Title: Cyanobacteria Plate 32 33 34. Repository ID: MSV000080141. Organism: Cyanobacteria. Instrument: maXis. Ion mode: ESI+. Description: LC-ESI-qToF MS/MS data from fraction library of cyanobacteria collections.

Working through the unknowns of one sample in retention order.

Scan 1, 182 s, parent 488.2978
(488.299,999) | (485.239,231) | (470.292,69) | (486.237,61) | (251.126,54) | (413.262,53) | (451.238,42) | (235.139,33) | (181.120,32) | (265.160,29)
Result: Ion formula C26H43NNaO6+; adduct and structure open. A better scan would help confirm this.

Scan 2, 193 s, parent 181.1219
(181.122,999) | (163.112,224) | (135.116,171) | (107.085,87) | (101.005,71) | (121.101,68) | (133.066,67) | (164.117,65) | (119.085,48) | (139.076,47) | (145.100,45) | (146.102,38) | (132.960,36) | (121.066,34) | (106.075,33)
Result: Likely Dihydroactinidiolide, CC1(C)CCCC2(C)OC(=O)C=C12 (C11H16O2, [M+H]+). (p = 0.71).
Fragment ions: 107.085 C8H11+ loss of C3H6O2; 119.085 C9H11+ loss of C2H6O2; 121.101 C9H13+ loss of C2H4O2; 135.116 C10H15+ loss of CH2O2; 139.076 C8H11O2+ loss of C3H6; 163.112 C11H15O+ loss of H2O; 181.122 C11H17O2+ (precursor)
Candidates for C11H16O2 [M+H]+, with the chance of each: Dihydroactinidiolide, CC1(C)CCCC2(C)OC(=O)C=C12 (71%); 3,6,6-trimethyl-4,5,7,7a-tetrahydro-1-benzofuran-2-one, CC1=C2CCC(C)(C)CC2OC1=O (6%); 3,4-dimethyl-1-oxaspiro[4.5]dec-3-en-2-one, CC1=C(C)C2(CCCCC2)OC1=O (5%); not listed (18%)

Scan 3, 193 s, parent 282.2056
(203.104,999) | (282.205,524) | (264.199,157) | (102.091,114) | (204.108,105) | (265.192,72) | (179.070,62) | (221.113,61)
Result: Ion formula C16H28NO3+; adduct and structure open. A better scan would help confirm this. Some main peaks are unassigned, so the spectrum may be mixed.

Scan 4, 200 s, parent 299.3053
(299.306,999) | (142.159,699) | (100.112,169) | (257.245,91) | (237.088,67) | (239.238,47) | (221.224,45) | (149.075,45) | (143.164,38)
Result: [M+H]+ of C18H38N2O; best candidate, uncertain: N,N-dibutyl-2-(dibutylamino)acetamide, CCCCN(CCCC)CC(=O)N(CCCC)CCCC. Class: Carboxylic acids and derivatives. (p = 0.52).
Fragment ions: 100.112 C6H14N+ loss of C12H25NO; 142.159 C9H20N+ loss of C9H19NO; 239.238 C16H31O+ loss of C2H8N2; 299.306 C18H39N2O+ (precursor)
Candidates for C18H38N2O [M+H]+, with the chance of each: N,N-dibutyl-2-(dibutylamino)acetamide, CCCCN(CCCC)CC(=O)N(CCCC)CCCC (52%); not listed (48%)

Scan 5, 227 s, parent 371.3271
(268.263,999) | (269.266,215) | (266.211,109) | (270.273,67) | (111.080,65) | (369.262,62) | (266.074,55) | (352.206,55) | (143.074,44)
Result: Tentative composition C21H43N2O3+. (p = 0.77).
Fragment ions: 111.080 C7H11O+; 268.263 C17H34NO+ loss of C4H9NO2

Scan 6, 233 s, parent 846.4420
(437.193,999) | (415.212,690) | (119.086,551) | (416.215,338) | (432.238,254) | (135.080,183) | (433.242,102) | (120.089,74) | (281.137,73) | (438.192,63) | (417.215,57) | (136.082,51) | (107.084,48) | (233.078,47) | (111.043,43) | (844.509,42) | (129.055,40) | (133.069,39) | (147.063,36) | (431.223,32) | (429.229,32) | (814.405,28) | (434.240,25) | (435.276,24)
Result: Tentative composition C48H64NO12+. Another ion of the same compound would help confirm this. (p = 0.70).
Fragment ions: 119.086 C9H11+; 129.055 C6H9O3+; 135.080 C9H11O+; 281.137 C15H21O5+; 415.212 C24H31O6+; 432.238 C24H34NO6+; 437.193 C26H29O6+; 438.192 C25H28NO6+

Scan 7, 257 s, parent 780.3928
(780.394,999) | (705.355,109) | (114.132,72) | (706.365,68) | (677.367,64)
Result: Tentative composition C42H55N5NaO8+. A better scan would help confirm this. (p = 0.61).
Fragment ions: 705.355 C41H50N2NaO7+ loss of CH5N3O; 706.365 C40H51N4NaO6+•; 780.394 C42H55N5NaO8+ (precursor)

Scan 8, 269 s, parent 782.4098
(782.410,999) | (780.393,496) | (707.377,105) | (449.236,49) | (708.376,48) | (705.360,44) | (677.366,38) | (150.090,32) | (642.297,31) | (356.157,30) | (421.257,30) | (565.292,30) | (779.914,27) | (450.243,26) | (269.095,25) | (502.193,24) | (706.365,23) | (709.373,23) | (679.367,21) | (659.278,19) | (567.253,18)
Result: Ion formula C42H57N5NaO8+; adduct and structure open. Another ion of the same compound would help confirm this.
